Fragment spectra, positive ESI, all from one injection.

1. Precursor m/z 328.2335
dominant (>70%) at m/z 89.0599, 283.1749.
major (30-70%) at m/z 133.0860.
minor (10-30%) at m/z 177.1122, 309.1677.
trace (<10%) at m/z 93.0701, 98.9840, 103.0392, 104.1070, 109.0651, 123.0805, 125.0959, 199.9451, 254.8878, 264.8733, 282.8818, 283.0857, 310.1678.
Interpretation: Tentatively CCOCCOCCOCCOCCOCCOCCO (C14H30O7, [M+NH4]+). (p = 0.60). Observed at 1.6 min.
Ranked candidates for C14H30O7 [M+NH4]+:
- CCOCCOCCOCCOCCOCCOCCO: 60%
- other: 40%
Peaks:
- 283.1749: C12H27O7+
- 177.1122: C8H17O4+
- 109.0651: C7H9O+
- 103.0392: C4H7O3+
- 89.0599: C4H9O2+

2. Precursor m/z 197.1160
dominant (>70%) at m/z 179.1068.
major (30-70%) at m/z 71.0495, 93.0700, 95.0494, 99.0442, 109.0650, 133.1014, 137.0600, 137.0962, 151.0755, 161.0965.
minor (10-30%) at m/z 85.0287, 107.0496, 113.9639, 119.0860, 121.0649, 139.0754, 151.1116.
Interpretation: Neutral losses: H2O to 179.1068, CH2O2 to 151.1116, C2H6O to 151.0755, C2H4O2 to 137.0962. Small ions: 137.0962 C9H13O+, 121.0649 C8H9O+, 119.0860 C9H11+, 109.0650 C7H9O+, 107.0496 C7H7O+, 99.0442 C5H7O2+, 95.0494 C6H7O+, 93.0700 C7H9+, 85.0287 C4H5O2+, 71.0495 C4H7O+. Observed at 1.6 min.

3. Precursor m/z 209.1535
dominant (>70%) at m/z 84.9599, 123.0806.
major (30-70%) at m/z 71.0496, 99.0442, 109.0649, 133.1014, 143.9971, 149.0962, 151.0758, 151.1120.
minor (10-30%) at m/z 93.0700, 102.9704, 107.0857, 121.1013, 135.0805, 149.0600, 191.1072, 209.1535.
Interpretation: Ion C13H21O2+, likely [M+H]+ of C13H20O2; structure open. (p = 0.79). Observed at 1.6 min.
Ranked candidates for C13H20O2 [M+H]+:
- CC(=O)C=CC12OC1(C)CCCC2(C)C: 10%
- CC(=O)C=CC1C(C)=CC(O)CC1(C)C: 6%
- other: 84%
Peaks:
- 209.1535: C13H21O2+ precursor
- 151.1120: C10H15O+
- 151.0758: C9H11O2+
- 149.0962: C10H13O+
- 135.0805: C9H11O+
- 109.0649: C7H9O+
- 107.0857: C8H11+
- 99.0442: C5H7O2+
- 93.0700: C7H9+
- 71.0496: C4H7O+

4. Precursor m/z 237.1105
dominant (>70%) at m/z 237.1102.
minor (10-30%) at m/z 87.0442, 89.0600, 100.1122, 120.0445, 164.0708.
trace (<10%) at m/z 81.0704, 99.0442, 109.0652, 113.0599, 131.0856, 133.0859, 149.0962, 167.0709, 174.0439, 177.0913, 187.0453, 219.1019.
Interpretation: Small ions: 167.0709 C9H11O3+, 149.0962 C10H13O+, 131.0856 C10H11+, 113.0599 C6H9O2+, 109.0652 C7H9O+, 100.1122 C6H14N+, 99.0442 C5H7O2+, 89.0600 C4H9O2+, 87.0442 C4H7O2+, 81.0704 C6H9+. Often a marker: 89.0600 (polyethylene glycol unit); isomers are possible. Observed at 1.6 min.

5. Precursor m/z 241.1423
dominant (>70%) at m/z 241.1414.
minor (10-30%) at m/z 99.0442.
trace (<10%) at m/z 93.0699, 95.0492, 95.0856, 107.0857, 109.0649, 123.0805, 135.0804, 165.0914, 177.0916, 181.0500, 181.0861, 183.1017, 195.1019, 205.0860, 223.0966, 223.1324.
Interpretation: Neutral losses: H2O to 223.1324, C6H10O4 to 95.0856. Small ions: 135.0804 C9H11O+, 109.0649 C7H9O+, 107.0857 C8H11+, 99.0442 C5H7O2+, 95.0856 C7H11+, 95.0492 C6H7O+, 93.0699 C7H9+. Observed at 1.6 min.

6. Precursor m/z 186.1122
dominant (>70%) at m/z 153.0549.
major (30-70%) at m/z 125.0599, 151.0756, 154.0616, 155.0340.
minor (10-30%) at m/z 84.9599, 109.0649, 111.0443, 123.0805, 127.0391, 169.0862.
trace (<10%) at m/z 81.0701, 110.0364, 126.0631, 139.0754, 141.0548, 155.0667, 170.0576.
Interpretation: Ion C9H16NO3+, likely [M+NH4]+ of C9H12O3; structure open. (p = 0.75). Observed at 1.6 min.
Ranked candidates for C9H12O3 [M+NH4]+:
- 1,2,3-trimethoxybenzene, COc1cccc(OC)c1OC: 6%
- 1,2,4-Trimethoxybenzene, COc1ccc(OC)c(OC)c1: 4%
- other: 90%
Peaks:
- 169.0862: C9H13O3+
- 154.0616: C8H10O3+•
- 151.0756: C9H11O2+
- 141.0548: C7H9O3+
- 139.0754: C8H11O2+
- 127.0391: C6H7O3+
- 125.0599: C7H9O2+
- 111.0443: C6H7O2+
- 109.0649: C7H9O+
- 81.0701: C6H9+

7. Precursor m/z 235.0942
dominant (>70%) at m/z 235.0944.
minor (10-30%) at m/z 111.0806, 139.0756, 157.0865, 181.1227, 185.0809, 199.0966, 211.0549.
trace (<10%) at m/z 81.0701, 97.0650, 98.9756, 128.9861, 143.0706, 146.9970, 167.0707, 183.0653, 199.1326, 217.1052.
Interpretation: Tentative composition C11H16NaO4+. (p = 0.59). Observed at 1.7 min.
Peaks:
- 235.0944: C11H16NaO4+ precursor
- 199.0966: C10H15O4+
- 185.0809: C9H13O4+
- 183.0653: C9H11O4+
- 167.0707: C9H11O3+
- 157.0865: C8H13O3+
- 143.0706: C7H11O3+
- 139.0756: C8H11O2+
- 111.0806: C7H11O+
- 97.0650: C6H9O+
- 81.0701: C6H9+

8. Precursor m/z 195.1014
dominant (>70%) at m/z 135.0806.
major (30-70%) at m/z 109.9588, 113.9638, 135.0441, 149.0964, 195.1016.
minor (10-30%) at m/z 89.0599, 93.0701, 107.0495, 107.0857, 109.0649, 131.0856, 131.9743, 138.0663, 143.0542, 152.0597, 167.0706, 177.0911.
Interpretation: Ion C11H15O3+, likely [M+H]+ of C11H14O3; structure open. (p = 0.79). Observed at 1.7 min.
Peaks:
- 195.1016: C11H15O3+ precursor
- 177.0911: C11H13O2+
- 167.0706: C9H11O3+
- 149.0964: C10H13O+
- 135.0806: C9H11O+
- 135.0441: C8H7O2+
- 131.0856: C10H11+
- 109.0649: C7H9O+
- 107.0857: C8H11+
- 107.0495: C7H7O+
- 93.0701: C7H9+

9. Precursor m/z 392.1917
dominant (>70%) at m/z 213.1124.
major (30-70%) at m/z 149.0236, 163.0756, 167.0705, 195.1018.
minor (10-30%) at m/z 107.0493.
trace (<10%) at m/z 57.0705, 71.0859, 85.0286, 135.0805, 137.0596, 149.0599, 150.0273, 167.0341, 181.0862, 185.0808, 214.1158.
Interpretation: Tentatively Dihydrosyringin, COc1cc(CCCO)cc(OC)c1OC1OC(CO)C(O)C(O)C1O or a related isomer (C17H26O9, [M+NH4]+). (p = 0.62). Observed at 1.7 min.
Ranked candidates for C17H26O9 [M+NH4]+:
- Dihydrosyringin, COc1cc(CCCO)cc(OC)c1OC1OC(CO)C(O)C(O)C1O: 62%
- other: 38%
Peaks:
- 213.1124: C11H17O4+
- 195.1018: C11H15O3+
- 167.0705: C9H11O3+
- 163.0756: C10H11O2+
- 149.0236: C8H5O3+
- 137.0596: C8H9O2+
- 135.0805: C9H11O+
- 107.0493: C7H7O+
- 85.0286: C4H5O2+
- 71.0859: C5H11+

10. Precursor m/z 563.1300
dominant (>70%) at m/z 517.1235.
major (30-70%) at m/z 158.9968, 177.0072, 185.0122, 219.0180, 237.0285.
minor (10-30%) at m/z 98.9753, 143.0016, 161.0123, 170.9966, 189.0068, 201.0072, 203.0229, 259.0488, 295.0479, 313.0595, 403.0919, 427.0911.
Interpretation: Neutral losses: CH2O2 to 517.1235. Observed at 1.7 min.

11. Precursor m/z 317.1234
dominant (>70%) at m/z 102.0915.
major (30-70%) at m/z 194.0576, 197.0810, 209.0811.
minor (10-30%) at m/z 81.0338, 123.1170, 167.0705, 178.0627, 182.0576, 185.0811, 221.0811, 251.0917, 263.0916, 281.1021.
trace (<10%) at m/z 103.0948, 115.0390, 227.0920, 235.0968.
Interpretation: Ion C14H21O8+, likely [M+H]+ of C14H20O8; structure open. (p = 0.96). Observed at 1.7 min.
Peaks:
- 281.1021: C14H17O6+
- 263.0916: C14H15O5+
- 251.0917: C13H15O5+
- 235.0968: C13H15O4+
- 227.0920: C11H15O5+
- 221.0811: C12H13O4+
- 209.0811: C11H13O4+
- 197.0810: C10H13O4+
- 194.0576: C10H10O4+•
- 185.0811: C9H13O4+
- 182.0576: C9H10O4+•
- 178.0627: C10H10O3+•
- 167.0705: C9H11O3+
- 123.1170: C9H15+
- 115.0390: C5H7O3+
- 81.0338: C5H5O+

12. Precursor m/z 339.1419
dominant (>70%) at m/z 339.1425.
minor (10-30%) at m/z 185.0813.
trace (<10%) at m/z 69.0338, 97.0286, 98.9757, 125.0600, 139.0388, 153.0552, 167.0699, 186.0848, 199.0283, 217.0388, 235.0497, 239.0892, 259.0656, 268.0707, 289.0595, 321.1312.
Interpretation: Ion C15H24NaO7+, likely [M+Na]+ of C15H24O7; structure open. (p = 0.81). Observed at 1.7 min.
Peaks:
- 339.1425: C15H24NaO7+ precursor
- 321.1312: C15H22NaO6+
- 239.0892: C10H16NaO5+
- 185.0813: C9H13O4+
- 167.0699: C9H11O3+
- 153.0552: C8H9O3+
- 139.0388: C7H7O3+
- 125.0600: C7H9O2+
- 97.0286: C5H5O2+
- 69.0338: C4H5O+

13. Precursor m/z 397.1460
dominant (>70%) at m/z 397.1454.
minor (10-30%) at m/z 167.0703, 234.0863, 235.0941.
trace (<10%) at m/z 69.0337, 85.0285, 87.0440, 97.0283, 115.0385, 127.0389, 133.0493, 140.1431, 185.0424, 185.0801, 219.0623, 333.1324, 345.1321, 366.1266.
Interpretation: Tentatively Dihydrosyringin, COc1cc(CCCO)cc(OC)c1OC1OC(CO)C(O)C(O)C1O or a related isomer (C17H26O9, [M+Na]+). (p = 0.51). Observed at 1.7 min.
Ranked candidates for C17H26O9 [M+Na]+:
- Dihydrosyringin, COc1cc(CCCO)cc(OC)c1OC1OC(CO)C(O)C(O)C1O: 41%
- other: 59%
Peaks:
- 397.1454: C17H26NaO9+ precursor
- 333.1324: C16H22NaO6+
- 235.0941: C11H16NaO4+
- 234.0863: C11H15NaO4+•
- 219.0623: C10H12NaO4+
- 185.0801: C9H13O4+
- 185.0424: C6H10NaO5+
- 167.0703: C9H11O3+
- 133.0493: C5H9O4+
- 127.0389: C6H7O3+
- 115.0385: C5H7O3+
- 97.0283: C5H5O2+
- 87.0440: C4H7O2+
- 85.0285: C4H5O2+
- 69.0337: C4H5O+

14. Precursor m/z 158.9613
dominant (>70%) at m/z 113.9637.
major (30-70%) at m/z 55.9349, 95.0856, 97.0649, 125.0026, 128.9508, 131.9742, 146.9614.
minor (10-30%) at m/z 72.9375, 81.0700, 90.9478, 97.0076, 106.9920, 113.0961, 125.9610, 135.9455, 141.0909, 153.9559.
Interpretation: Reads as inorganic or metal-containing ion. (p = 0.80). Observed at 1.7 min.

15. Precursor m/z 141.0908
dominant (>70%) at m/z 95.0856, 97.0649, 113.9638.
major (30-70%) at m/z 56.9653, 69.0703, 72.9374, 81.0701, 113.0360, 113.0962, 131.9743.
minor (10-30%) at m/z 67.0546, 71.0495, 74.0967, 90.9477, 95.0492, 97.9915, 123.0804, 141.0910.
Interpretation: The ion is C8H13O2+. (p = 0.99). Observed at 1.8 min.
Peaks:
- 141.0910: C8H13O2+ precursor
- 113.0962: C7H13O+
- 97.0649: C6H9O+
- 95.0856: C7H11+
- 95.0492: C6H7O+
- 81.0701: C6H9+
- 71.0495: C4H7O+
- 69.0703: C5H9+
- 67.0546: C5H7+

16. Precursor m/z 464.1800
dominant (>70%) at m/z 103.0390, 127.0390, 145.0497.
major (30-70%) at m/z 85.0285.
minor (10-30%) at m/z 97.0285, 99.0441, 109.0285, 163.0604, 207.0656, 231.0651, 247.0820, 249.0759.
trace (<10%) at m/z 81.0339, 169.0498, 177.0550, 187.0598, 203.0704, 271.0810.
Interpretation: Small ions: 163.0604 C6H11O5+, 127.0390 C6H7O3+, 109.0285 C6H5O2+, 103.0390 C4H7O3+, 99.0441 C5H7O2+, 97.0285 C5H5O2+, 85.0285 C4H5O2+. Often a marker: 163.0604 (hexose oxonium); isomers are possible. Observed at 1.8 min.

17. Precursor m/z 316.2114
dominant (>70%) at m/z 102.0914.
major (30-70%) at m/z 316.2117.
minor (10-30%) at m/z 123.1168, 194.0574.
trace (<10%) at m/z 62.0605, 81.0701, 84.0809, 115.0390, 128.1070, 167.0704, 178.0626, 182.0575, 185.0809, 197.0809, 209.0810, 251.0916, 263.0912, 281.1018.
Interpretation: Ion C16H30NO5+, likely [M+H]+ of C16H29NO5; structure open. This scan alone may not settle the call. (p = 0.91). Observed at 1.8 min.
Ranked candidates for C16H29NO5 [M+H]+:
- COC(=O)CCC(=O)OCCN1C(C)(C)CC(O)CC1(C)C: 40%
- C=C(CC(=O)OC)OOCCN1C(C)(C)CC(O)CC1(C)C: 4%
- other: 56%
Peaks:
- 316.2117: C16H30NO5+ precursor
- 123.1168: C9H15+
- 115.0390: C5H7O3+
- 102.0914: C5H12NO+
- 81.0701: C6H9+
- 62.0605: C2H8NO+

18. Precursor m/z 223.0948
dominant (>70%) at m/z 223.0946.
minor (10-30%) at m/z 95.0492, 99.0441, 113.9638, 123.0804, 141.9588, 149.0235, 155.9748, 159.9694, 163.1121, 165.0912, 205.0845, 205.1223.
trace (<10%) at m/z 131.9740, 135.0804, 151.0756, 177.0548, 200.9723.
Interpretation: Tentative composition C10H16NaO4+. This scan alone may not settle the call. Observed at 1.8 min.

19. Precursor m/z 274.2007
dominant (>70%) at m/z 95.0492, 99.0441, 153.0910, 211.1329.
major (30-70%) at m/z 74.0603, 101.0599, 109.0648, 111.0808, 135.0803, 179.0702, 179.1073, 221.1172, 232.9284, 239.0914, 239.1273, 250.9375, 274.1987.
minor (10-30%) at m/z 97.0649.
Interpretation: Small ions: 111.0808 C7H11O+, 101.0599 C5H9O2+, 99.0441 C5H7O2+, 97.0649 C6H9O+, 74.0603 C3H8NO+. Formula candidates: C14H28NO4+, score 0.12. Observed at 1.8 min.

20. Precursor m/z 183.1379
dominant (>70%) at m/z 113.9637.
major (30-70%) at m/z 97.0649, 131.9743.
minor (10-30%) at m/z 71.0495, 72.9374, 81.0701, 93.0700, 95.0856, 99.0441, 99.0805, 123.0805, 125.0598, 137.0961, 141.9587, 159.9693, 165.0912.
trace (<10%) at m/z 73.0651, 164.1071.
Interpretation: The ion is C11H19O2+. This scan alone may not settle the call. Much of the strong signal is not assigned to this ion. Observed at 1.9 min.

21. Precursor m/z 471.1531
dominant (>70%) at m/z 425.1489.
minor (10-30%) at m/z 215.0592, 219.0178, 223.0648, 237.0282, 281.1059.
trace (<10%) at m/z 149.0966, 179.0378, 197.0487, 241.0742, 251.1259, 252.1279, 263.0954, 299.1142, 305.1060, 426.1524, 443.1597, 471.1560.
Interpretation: Neutral losses: CH2O2 to 425.1489. Small ions: 149.0966 C10H13O+. Observed at 1.9 min.

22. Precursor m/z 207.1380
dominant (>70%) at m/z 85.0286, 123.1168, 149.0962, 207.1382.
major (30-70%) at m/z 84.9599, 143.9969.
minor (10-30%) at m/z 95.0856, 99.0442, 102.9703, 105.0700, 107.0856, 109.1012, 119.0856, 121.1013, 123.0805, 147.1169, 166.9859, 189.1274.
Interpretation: Ion C13H19O2+, likely [M+H]+ of C13H18O2; structure open. (p = 0.87). Observed at 1.9 min.
Peaks:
- 207.1382: C13H19O2+ precursor
- 189.1274: C13H17O+
- 149.0962: C10H13O+
- 147.1169: C11H15+
- 123.1168: C9H15+
- 119.0856: C9H11+
- 109.1012: C8H13+
- 107.0856: C8H11+
- 105.0700: C8H9+
- 99.0442: C5H7O2+
- 95.0856: C7H11+
- 85.0286: C4H5O2+

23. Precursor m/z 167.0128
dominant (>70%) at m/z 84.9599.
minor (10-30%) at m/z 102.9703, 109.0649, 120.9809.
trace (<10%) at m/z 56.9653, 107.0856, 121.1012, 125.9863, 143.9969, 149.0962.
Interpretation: Reads as inorganic or metal-containing ion. (p = 0.80). Observed at 1.9 min.

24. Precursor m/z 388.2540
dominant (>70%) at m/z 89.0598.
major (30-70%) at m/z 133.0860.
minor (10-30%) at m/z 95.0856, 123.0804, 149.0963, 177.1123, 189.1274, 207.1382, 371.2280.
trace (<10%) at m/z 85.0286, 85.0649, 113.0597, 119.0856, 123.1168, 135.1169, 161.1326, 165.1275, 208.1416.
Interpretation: Likely Octaethylene glycol, OCCOCCOCCOCCOCCOCCOCCOCCO (C16H34O9, [M+NH4]+). (p = 0.83). Observed at 1.9 min.
Ranked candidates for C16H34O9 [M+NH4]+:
- Octaethylene glycol, OCCOCCOCCOCCOCCOCCOCCOCCO: 83%
- other: 17%
Peaks:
- 371.2280: C16H35O9+
- 207.1382: C13H19O2+
- 189.1274: C13H17O+
- 177.1123: C8H17O4+
- 165.1275: C11H17O+
- 161.1326: C12H17+
- 149.0963: C10H13O+
- 135.1169: C10H15+
- 123.1168: C9H15+
- 119.0856: C9H11+
- 113.0597: C6H9O2+
- 95.0856: C7H11+
- 89.0598: C4H9O2+
- 85.0649: C5H9O+
- 85.0286: C4H5O2+

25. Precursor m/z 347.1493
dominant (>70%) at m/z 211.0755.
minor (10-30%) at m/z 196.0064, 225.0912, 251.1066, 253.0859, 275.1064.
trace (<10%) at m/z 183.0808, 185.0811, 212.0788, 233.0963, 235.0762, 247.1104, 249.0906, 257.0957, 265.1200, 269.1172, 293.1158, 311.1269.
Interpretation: Tentatively Oc1ccc2cc1-c1cc(ccc1O)CC(O)C(O)CC(O)C(O)C2 or a related isomer (C19H22O6, [M+H]+). (p = 0.50). Observed at 1.9 min.
Ranked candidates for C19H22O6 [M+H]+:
- Oc1ccc2cc1-c1cc(ccc1O)CC(O)C(O)CC(O)C(O)C2: 35%
- Oc1ccc2cc1-c1cc(ccc1O)CC(O)C(O)C(O)CC(O)C2: 11%
- other: 54%
Peaks:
- 311.1269: C19H19O4+
- 275.1064: C19H15O2+
- 269.1172: C17H17O3+
- 257.0957: C19H13O+
- 253.0859: C16H13O3+
- 251.1066: C17H15O2+
- 225.0912: C15H13O2+
- 211.0755: C14H11O2+
- 185.0811: C9H13O4+

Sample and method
Source: Homo sapiens
Mass spectrometer: Q Exactive
Extract: ethanol-water (9:1)
Material: nasal cavity
Clinical group: healthy
Method: C18 positive ESI, Q Exactive
Title: Amerindians UrbanizationGradient
Tags: feces, urine, skin, urban
